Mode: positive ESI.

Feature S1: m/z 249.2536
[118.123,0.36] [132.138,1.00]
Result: Small ions: 132.138 C7H18NO+, 118.123 C6H16NO+. RT 30.1 min.

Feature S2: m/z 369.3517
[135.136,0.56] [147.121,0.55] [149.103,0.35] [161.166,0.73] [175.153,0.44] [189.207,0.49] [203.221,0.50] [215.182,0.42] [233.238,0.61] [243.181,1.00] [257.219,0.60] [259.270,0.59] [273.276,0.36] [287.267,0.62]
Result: Ion formula C27H45+; adduct and structure open. A better scan would help confirm this. Much of the strong signal is not assigned to this ion. RT 30.0 min.

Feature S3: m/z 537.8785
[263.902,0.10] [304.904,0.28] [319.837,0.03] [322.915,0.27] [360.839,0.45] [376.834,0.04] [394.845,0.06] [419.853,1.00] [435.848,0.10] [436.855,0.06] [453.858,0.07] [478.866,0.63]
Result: Likely inorganic or metal-containing ion. RT 29.6 min.

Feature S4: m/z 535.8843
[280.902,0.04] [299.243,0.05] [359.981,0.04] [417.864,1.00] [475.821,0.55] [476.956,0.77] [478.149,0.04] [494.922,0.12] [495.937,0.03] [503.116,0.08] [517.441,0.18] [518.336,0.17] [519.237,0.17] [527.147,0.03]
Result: Likely inorganic or metal-containing ion. A better scan would help confirm this. RT 29.7 min.

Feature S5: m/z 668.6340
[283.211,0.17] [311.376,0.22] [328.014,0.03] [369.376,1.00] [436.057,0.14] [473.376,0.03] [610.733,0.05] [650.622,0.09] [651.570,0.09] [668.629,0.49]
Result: Ion formula C45H82NO2+; adduct and structure open. A better scan would help confirm this. RT 29.3 min.

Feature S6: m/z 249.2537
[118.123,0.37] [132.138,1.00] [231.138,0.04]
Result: Small ions: 132.138 C7H18NO+, 118.123 C6H16NO+. RT 29.8 min.

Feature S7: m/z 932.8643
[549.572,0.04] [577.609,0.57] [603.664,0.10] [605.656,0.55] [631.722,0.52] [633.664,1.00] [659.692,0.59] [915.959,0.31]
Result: Ion formula probably C59H114NO6+. RT 29.4 min.

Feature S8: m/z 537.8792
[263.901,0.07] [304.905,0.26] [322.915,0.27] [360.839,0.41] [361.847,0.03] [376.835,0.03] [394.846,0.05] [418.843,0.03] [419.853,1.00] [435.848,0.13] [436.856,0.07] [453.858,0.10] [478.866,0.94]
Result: Likely inorganic or metal-containing ion. RT 30.1 min.

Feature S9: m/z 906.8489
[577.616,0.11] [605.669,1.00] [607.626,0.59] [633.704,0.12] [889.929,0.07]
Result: Ion formula probably C57H112NO6+. A better scan would help confirm this. RT 29.7 min.

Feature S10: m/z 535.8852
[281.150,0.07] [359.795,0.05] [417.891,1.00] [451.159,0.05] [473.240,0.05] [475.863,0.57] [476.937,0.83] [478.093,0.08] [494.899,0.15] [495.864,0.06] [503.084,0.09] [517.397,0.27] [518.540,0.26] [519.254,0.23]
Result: Likely inorganic or metal-containing ion. A better scan would help confirm this. RT 30.2 min.

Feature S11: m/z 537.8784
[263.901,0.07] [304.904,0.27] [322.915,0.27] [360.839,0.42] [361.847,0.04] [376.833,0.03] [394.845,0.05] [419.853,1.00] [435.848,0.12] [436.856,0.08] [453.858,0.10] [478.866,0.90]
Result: Likely inorganic or metal-containing ion. RT 29.4 min.

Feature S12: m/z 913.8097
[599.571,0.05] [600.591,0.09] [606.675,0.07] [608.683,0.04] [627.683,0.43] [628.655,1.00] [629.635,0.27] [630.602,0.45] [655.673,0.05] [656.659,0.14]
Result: Ion formula probably C57H108NaO6+. What was isolated is the M+2 isotope of that ion. RT 29.6 min.

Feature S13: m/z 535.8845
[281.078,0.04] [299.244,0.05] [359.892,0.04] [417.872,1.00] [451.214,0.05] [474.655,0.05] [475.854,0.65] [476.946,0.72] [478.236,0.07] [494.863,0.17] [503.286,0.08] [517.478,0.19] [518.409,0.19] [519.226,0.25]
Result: Likely inorganic or metal-containing ion. A better scan would help confirm this. RT 29.9 min.

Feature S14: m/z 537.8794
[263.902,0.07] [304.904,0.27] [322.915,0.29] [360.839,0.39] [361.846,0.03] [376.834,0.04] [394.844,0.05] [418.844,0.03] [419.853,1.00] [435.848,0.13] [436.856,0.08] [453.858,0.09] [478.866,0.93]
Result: Likely inorganic or metal-containing ion. RT 29.9 min.

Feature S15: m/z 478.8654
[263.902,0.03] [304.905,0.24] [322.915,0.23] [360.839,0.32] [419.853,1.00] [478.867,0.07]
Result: Likely inorganic or metal-containing ion. RT 29.8 min.

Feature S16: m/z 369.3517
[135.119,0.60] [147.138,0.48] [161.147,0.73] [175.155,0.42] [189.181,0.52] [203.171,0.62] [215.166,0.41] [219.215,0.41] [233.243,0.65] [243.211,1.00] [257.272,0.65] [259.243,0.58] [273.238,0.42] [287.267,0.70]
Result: Ion formula probably C27H45+. Much of the strong signal is not assigned to this ion. RT 29.8 min.

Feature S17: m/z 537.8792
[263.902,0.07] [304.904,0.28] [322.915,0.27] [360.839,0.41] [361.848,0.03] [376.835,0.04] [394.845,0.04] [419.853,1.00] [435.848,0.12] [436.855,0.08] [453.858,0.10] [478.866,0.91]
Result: Likely inorganic or metal-containing ion. RT 29.8 min.

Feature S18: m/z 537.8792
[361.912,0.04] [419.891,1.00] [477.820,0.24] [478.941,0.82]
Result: Likely inorganic or metal-containing ion. A better scan would help confirm this. RT 29.8 min.

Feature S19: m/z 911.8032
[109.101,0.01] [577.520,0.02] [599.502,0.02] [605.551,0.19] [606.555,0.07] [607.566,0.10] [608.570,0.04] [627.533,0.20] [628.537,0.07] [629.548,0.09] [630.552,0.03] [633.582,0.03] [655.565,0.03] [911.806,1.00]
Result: Ion C57H108NaO6+, likely [M+Na]+ of C57H108O6; structure open. Likely class: Glycerolipids. RT 29.5 min.
Peak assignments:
911.806 C57H108NaO6+ precursor
655.565 C41H76NaO4+
627.533 C39H72NaO4+
599.502 C37H68NaO4+
577.520 C37H69O4+
109.101 C8H13+

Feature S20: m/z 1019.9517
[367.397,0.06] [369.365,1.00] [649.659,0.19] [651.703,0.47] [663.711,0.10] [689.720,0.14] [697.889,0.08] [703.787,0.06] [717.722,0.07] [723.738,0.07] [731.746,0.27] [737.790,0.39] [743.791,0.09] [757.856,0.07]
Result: Ion C72H123O2+, likely [M+H]+ of C72H122O2; structure open. A better scan would help confirm this. RT 29.4 min.
Peak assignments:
757.856 C54H109+
737.790 C53H101+
731.746 C53H95+
723.738 C51H95O+
689.720 C47H93O2+
651.703 C44H91O2+
Candidates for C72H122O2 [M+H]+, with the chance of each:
0.25 CC(C)CCCC(C)C1CCC2C3CC=C4CC(CCCCCCCCC=CCCCCCCCC(=O)OC5CCC6(C)C(=CCC7C6CCC6(C)C(C(C)CCCC(C)C)CCC76)C5)CCC4(C)C3CCC12C
0.75 other

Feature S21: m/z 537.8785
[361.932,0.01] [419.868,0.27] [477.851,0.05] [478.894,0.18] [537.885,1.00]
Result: Likely inorganic or metal-containing ion. RT 29.6 min.

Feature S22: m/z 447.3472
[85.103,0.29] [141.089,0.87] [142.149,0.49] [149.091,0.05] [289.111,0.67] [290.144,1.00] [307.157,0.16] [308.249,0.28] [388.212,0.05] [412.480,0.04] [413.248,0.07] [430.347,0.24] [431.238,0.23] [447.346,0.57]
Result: Ion formula probably C28H47O4+. A better scan would help confirm this. Much of the strong signal is not assigned to this ion. RT 30.0 min.

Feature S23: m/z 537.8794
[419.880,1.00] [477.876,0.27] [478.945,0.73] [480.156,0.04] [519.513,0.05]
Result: Likely inorganic or metal-containing ion. RT 29.9 min.

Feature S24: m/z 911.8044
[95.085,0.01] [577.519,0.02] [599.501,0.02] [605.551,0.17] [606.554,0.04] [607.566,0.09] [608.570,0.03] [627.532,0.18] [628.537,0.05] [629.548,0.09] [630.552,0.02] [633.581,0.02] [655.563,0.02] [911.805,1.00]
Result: Ion C57H108NaO6+, likely [M+Na]+ of C57H108O6; structure open. Likely class: Glycerolipids. RT 29.7 min.
Peak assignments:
911.805 C57H108NaO6+ precursor
655.563 C41H76NaO4+
627.532 C39H72NaO4+
599.501 C37H68NaO4+
95.085 C7H11+

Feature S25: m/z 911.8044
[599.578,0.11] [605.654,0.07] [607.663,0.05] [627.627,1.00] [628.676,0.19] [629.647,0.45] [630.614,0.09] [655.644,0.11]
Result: Ion C57H108NaO6+, likely [M+Na]+ of C57H108O6; structure open. Likely class: Glycerolipids. A better scan would help confirm this. RT 29.7 min.
Peak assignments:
627.627 C40H83O4+
599.578 C41H75O2+

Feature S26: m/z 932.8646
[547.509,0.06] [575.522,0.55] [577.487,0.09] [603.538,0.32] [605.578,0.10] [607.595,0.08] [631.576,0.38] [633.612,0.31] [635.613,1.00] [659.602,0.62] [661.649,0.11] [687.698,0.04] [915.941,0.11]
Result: Ion formula C59H114NO6+; adduct and structure open. RT 29.8 min.

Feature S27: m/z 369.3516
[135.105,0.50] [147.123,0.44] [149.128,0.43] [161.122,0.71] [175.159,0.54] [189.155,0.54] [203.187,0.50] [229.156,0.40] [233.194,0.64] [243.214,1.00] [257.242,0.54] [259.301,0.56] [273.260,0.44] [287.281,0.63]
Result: Ion formula C27H45+; adduct and structure open. A better scan would help confirm this. Much of the strong signal is not assigned to this ion. RT 29.6 min.

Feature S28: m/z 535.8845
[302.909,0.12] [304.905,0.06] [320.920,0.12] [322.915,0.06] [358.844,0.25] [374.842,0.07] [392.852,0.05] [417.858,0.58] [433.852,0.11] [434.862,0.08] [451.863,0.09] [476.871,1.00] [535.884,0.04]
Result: Likely inorganic or metal-containing ion. RT 29.9 min.

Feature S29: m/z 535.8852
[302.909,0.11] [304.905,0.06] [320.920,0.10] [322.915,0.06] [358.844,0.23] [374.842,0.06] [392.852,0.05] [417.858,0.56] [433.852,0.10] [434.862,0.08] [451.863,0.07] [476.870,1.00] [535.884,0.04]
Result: Likely inorganic or metal-containing ion. RT 30.1 min.

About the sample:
Organism or sample type: Homo sapiens
Acquired on: LTQ Velos ETD
This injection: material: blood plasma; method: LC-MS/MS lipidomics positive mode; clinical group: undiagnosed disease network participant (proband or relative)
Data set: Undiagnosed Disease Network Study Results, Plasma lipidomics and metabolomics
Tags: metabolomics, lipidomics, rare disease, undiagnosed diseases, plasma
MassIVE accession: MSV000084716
